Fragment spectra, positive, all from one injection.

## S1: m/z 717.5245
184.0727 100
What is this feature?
Ion formula C39H75NO8P+; adduct and structure open. Class: Glycerophospholipids. The selected precursor is its M+1 isotope peak. Estimated probability 0.97.

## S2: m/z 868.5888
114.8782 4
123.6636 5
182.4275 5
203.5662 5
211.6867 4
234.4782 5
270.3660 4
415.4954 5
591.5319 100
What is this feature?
Ion C44H87NO13P+, likely [M+NH4]+ of C44H83O13P; structure open. Estimated probability 0.81.

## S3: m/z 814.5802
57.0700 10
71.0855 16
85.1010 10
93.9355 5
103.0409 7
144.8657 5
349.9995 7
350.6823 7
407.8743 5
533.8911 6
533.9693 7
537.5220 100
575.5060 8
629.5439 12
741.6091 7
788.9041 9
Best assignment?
Unassigned.

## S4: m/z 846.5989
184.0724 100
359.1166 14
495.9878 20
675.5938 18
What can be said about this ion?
Ion formula probably C49H85NO8P+.

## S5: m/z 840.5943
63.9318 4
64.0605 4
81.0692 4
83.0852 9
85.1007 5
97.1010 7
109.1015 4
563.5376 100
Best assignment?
Likely the lipid PI O-34:1 (C43H83O12P, [M+NH4]+). Estimated probability 0.83.

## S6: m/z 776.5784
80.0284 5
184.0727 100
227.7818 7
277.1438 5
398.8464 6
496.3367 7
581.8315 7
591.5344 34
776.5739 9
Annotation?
Likely the lipid PC 34:1;O (C42H82NO9P, [M+H]+). Estimated probability 0.80.

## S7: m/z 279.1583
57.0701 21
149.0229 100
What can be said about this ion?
Assigned ions: 149.0229 C8H5O3+, 57.0701 C4H9+. Tentatively Dibutyl phthalate, CCCCOC(=O)c1ccccc1C(=O)OCCCC or a related isomer (C16H22O4, [M+H]+). Class: Benzene and substituted derivatives. Estimated probability 0.52.
Ranked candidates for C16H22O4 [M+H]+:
Dibutyl phthalate, CCCCOC(=O)c1ccccc1C(=O)OCCCC (52%)
Diisobutyl phthalate, CC(C)COC(=O)c1ccccc1C(=O)OCC(C)C (15%)
not listed (33%)

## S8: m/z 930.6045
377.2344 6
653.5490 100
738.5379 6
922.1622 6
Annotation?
Likely the lipid PI 40:5 (C49H85O13P, [M+NH4]+). Estimated probability 0.81.

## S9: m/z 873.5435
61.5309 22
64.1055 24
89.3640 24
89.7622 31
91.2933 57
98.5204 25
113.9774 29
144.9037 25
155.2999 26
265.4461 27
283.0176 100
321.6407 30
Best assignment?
Ion formula probably C44H83NaO13P+. Another ion of the same compound would help confirm this. Much of the strong signal is not assigned to this ion.

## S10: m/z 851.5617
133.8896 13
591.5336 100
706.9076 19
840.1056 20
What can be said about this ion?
Ion C44H84O13P+, likely [M+H]+ of C44H83O13P; structure open. Estimated probability 0.75.

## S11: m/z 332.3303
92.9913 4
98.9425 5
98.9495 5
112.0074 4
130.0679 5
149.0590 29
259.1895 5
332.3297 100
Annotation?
Ion formula probably C23H42N+.

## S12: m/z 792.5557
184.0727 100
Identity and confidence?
Ion formula probably C45H79NO8P+.

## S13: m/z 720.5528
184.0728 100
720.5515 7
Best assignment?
Ion formula C39H79NO8P+; adduct and structure open. Class: Glycerophospholipids. Estimated probability 0.99.

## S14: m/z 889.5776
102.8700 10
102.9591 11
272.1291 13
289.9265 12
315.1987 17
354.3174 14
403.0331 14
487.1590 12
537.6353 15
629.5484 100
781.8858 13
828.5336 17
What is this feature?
Likely the lipid PI 38:3 (C47H85O13P, [M+H]+).

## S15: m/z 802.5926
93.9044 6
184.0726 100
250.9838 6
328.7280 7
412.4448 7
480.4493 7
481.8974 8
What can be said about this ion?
Likely the lipid PC 36:2;O (C44H84NO9P, [M+H]+). Estimated probability 0.72.

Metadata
Species: Homo sapiens
Mass spectrometer: Thermo Q Exactive Orbitrap
Study design: Lipidomics of CWR22res prostate cancer cells comparing empty-vector control with THEM6 overexpression. Part of a study of how THEM6 shapes lipid remodelling, especially ether lipids, in castration-resistant prostate cancer. Each line was run in three biological replicates with three injection sets.
Extract: butanol-methanol 1:1
Strain: CWR22res
Genotype: THEM6 overexpression
Material: prostate cancer cells
Sample: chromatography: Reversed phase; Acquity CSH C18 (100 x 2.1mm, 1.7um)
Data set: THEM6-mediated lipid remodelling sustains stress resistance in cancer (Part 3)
